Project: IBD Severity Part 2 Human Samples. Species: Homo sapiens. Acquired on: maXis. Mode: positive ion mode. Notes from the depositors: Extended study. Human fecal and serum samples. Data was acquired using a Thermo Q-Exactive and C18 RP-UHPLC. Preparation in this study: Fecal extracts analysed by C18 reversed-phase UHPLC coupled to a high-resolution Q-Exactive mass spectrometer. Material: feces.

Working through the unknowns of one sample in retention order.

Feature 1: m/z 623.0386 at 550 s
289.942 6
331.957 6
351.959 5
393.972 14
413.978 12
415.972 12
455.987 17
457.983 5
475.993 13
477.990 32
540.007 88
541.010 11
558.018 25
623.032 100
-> Likely inorganic or metal-containing ion. This scan alone may not settle the call. Estimated probability 0.78.

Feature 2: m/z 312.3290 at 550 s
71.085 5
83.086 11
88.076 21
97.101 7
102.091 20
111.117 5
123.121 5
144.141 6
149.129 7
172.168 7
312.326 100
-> Likely formula C20H41NO ([M+H]+, ion C20H42NO+). Estimated probability 0.72.
Candidates for C20H41NO [M+H]+, with the chance of each: Icosanamide, CCCCCCCCCCCCCCCCCCCC(N)=O (0.38); none of these (0.62)
Peaks: 312.326 = C20H42NO+ precursor; 172.168 = C10H22NO+; 111.117 = C8H15+; 102.091 = C5H12NO+; 97.101 = C7H13+; 88.076 = C4H10NO+; 83.086 = C6H11+; 71.085 = C5H11+

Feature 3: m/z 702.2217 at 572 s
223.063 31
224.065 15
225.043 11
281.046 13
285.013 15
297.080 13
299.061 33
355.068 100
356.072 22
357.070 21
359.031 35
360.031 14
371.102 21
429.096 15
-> Likely siloxane background ion. Estimated probability 0.95.

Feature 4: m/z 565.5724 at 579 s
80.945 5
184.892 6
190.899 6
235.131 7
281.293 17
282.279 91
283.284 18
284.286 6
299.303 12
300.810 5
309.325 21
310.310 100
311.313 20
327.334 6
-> Likely N-[2-(hexadecanoylamino)ethyl]octadecanamide, CCCCCCCCCCCCCCCCCC(=O)NCCNC(=O)CCCCCCCCCCCCCCC or a close isomer (C36H72N2O2, [M+H]+). Estimated probability 0.72.
Candidates for C36H72N2O2 [M+H]+, with the chance of each: N-[2-(hexadecanoylamino)ethyl]octadecanamide, CCCCCCCCCCCCCCCCCC(=O)NCCNC(=O)CCCCCCCCCCCCCCC (0.72); none of these (0.28)
Peaks: 327.334 = C20H43N2O+; 310.310 = C20H40NO+; 309.325 = C20H41N2+; 299.303 = C18H39N2O+; 282.279 = C18H36NO+; 281.293 = C18H37N2+

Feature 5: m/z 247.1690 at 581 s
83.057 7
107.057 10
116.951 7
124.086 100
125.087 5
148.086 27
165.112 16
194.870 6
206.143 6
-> Best ion formula, uncertain: C12H19N6+. Estimated probability 0.74.
Peaks: 165.112 = C8H13N4+ (loss of C4H6N2); 148.086 = C8H10N3+ (loss of C4H9N3); 124.086 = C6H10N3+

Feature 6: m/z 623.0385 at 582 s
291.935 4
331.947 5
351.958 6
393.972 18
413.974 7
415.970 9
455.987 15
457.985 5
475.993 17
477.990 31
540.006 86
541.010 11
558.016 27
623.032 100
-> Likely inorganic or metal-containing ion. This scan alone may not settle the call. Estimated probability 0.78.

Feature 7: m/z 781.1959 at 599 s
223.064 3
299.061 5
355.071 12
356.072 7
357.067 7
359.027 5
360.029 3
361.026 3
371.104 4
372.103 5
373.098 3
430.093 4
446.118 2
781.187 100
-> Likely siloxane background ion. This scan alone may not settle the call. Estimated probability 0.93.

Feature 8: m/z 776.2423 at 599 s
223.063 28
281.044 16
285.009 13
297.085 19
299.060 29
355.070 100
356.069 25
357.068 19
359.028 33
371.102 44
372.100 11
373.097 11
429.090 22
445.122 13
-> Likely siloxane background ion. Estimated probability 0.95.

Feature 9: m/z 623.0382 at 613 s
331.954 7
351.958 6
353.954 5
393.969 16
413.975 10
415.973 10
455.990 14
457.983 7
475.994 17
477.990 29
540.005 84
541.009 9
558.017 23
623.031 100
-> Likely inorganic or metal-containing ion. This scan alone may not settle the call. Estimated probability 0.78.

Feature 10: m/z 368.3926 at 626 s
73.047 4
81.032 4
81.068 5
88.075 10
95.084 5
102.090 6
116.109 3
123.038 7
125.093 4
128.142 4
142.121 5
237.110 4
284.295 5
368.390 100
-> Likely formula C24H49NO ([M+H]+, ion C24H50NO+). This scan alone may not settle the call. Estimated probability 0.71.
Candidates for C24H49NO [M+H]+, with the chance of each: tetracosanamide, CCCCCCCCCCCCCCCCCCCCCCCC(N)=O (0.35); 4-icosylmorpholine, CCCCCCCCCCCCCCCCCCCCN1CCOCC1 (0.04); none of these (0.61)
Peaks: 368.390 = C24H50NO+ precursor; 284.295 = C18H38NO+ (loss of C6H12); 142.121 = C8H16NO+; 128.142 = C8H18N+; 102.090 = C5H12NO+; 95.084 = C7H11+; 88.075 = C4H10NO+; 81.068 = C6H9+

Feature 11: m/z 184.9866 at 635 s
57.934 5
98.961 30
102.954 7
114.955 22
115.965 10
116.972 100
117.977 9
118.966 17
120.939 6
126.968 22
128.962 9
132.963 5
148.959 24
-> Likely inorganic or metal-containing ion. Estimated probability 0.80.

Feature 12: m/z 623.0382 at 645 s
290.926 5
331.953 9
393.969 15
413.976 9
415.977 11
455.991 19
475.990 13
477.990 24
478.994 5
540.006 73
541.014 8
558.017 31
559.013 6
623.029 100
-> Likely inorganic or metal-containing ion. This scan alone may not settle the call. Estimated probability 0.76.

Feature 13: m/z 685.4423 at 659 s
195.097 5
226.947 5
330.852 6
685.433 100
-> Ion formula C42H63NaO4P+; adduct and structure open. This ion alone may not settle the call.

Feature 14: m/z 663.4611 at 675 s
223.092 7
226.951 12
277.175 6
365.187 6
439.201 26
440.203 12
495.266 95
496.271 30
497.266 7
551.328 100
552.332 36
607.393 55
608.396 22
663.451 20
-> [M+H]+ of C42H63O4P, probably Tris(2,4-di-tert-butylphenyl)phosphate, CC(C)(C)c1ccc(OP(=O)(Oc2ccc(C(C)(C)C)cc2C(C)(C)C)Oc2ccc(C(C)(C)C)cc2C(C)(C)C)c(C(C)(C)C)c1. Estimated probability 0.82.
Candidates for C42H63O4P [M+H]+, with the chance of each: Tris(2,4-di-tert-butylphenyl)phosphate, CC(C)(C)c1ccc(OP(=O)(Oc2ccc(C(C)(C)C)cc2C(C)(C)C)Oc2ccc(C(C)(C)C)cc2C(C)(C)C)c(C(C)(C)C)c1 (0.82); none of these (0.18)
Peaks: 663.451 = C42H64O4P+ precursor; 607.393 = C38H56O4P+ (loss of C4H8); 551.328 = C34H48O4P+; 495.266 = C30H40O4P+; 439.201 = C26H32O4P+; 365.187 = C20H30O4P+

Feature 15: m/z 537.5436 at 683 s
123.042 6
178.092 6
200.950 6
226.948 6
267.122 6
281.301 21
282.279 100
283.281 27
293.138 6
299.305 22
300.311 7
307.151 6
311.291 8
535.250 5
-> [M+H]+ of C34H68N2O2; a weak lead is N-[2-(hexadecanoylamino)ethyl]hexadecanamide, CCCCCCCCCCCCCCCC(=O)NCCNC(=O)CCCCCCCCCCCCCCC or something close to it. This scan alone may not settle the call. Estimated probability 0.64.
Candidates for C34H68N2O2 [M+H]+, with the chance of each: N-[2-(hexadecanoylamino)ethyl]hexadecanamide, CCCCCCCCCCCCCCCC(=O)NCCNC(=O)CCCCCCCCCCCCCCC (0.64); none of these (0.36)
Peaks: 311.291 = C20H39O2+; 299.305 = C18H39N2O+; 282.279 = C18H36NO+; 123.042 = C7H7O2+

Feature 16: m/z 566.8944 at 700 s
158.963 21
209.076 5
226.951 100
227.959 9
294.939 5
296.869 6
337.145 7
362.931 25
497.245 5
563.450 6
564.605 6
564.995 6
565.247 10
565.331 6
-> Likely inorganic or metal-containing ion. Estimated probability 0.80.

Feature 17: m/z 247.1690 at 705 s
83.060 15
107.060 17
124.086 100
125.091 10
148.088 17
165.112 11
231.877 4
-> Best ion formula, uncertain: C12H19N6+. Estimated probability 0.74.
Peaks: 165.112 = C8H13N4+ (loss of C4H6N2); 148.088 = C8H10N3+ (loss of C4H9N3); 124.086 = C6H10N3+; 107.060 = C6H7N2+; 83.060 = C4H7N2+

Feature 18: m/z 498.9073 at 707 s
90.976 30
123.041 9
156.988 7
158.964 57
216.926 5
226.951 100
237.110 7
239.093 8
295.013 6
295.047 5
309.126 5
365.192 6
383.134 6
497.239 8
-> Likely inorganic or metal-containing ion. Estimated probability 0.80.

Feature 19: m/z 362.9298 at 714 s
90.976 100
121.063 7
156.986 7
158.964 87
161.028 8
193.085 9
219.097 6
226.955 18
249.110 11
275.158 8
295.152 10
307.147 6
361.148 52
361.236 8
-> Likely inorganic or metal-containing ion. Estimated probability 0.80.

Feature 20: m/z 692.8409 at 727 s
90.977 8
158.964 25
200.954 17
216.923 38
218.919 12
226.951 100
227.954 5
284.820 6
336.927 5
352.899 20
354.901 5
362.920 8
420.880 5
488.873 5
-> Likely inorganic or metal-containing ion. Estimated probability 0.80.

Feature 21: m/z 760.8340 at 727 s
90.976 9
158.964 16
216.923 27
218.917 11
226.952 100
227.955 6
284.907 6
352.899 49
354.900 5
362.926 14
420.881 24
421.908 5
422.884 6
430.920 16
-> Reads as salt cluster ion (C10H10O20ClNa12+). Estimated probability 0.61.

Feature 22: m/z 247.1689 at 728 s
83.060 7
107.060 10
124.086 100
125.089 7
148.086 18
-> Best ion formula, uncertain: C12H19N6+. Estimated probability 0.74.
Peaks: 148.086 = C8H10N3+ (loss of C4H9N3); 124.086 = C6H10N3+; 107.060 = C6H7N2+; 83.060 = C4H7N2+

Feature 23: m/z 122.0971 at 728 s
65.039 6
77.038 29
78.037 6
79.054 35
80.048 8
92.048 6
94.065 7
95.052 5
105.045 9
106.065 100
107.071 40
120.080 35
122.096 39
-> Likely formula C8H11N ([M+H]+, ion C8H12N+). Estimated probability 0.88.
Candidates for C8H11N [M+H]+, with the chance of each: 2,4,6-Trimethylpyridine, Cc1cc(C)nc(C)c1 (0.21); 3,5-Xylidine, Cc1cc(C)cc(N)c1 (0.04); 2,3-Xylidine, Cc1cccc(N)c1C (0.03); 2,4-Dimethylaniline, Cc1ccc(N)c(C)c1 (0.03); none of these (0.69)
Peaks: 122.096 = C8H12N+ precursor; 106.065 = C7H8N+ (loss of CH4); 94.065 = C6H8N+ (loss of C2H4); 92.048 = C6H6N+ (loss of C2H6); 80.048 = C5H6N+ (loss of C3H6); 79.054 = C6H7+ (loss of C2H5N); 77.038 = C6H5+ (loss of C2H7N); 65.039 = C5H5+ (loss of C3H7N)

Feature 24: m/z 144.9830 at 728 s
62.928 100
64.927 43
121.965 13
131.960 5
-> Likely inorganic or metal-containing ion. Estimated probability 0.80.

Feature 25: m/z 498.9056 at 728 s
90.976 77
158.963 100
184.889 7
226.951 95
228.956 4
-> Reads as salt cluster ion (C7H3O10F6Na6+). Estimated probability 0.96.

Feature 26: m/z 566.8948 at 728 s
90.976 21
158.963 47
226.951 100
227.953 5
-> Likely inorganic or metal-containing ion. Estimated probability 0.80.

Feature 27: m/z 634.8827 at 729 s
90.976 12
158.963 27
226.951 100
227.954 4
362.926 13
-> Likely inorganic or metal-containing ion. Estimated probability 0.80.

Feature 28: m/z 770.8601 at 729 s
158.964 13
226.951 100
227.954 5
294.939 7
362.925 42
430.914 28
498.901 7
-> Reads as salt cluster ion (C11H7O18F6Na10+). This scan alone may not settle the call. Estimated probability 0.88.

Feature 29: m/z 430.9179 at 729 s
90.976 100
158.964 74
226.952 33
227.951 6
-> Reads as salt cluster ion (C6H6O12Na7+). Estimated probability 0.84.
